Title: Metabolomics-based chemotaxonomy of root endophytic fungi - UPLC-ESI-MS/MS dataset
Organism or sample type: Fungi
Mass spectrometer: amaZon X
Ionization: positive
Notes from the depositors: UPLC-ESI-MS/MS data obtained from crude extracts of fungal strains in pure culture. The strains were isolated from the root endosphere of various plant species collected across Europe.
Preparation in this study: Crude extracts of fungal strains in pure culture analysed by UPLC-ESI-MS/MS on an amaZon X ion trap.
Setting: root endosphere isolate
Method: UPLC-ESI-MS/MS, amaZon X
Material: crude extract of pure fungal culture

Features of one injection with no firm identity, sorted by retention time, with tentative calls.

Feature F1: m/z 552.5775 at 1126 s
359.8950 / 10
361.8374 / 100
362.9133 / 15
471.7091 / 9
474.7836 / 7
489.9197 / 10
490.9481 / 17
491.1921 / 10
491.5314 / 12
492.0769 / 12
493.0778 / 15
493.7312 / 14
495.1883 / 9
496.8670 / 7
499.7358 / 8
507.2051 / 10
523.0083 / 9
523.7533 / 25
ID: Reads as inorganic or metal-containing ion.

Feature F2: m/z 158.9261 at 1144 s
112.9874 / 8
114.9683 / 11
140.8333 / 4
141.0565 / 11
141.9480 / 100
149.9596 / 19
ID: Reads as inorganic or metal-containing ion.
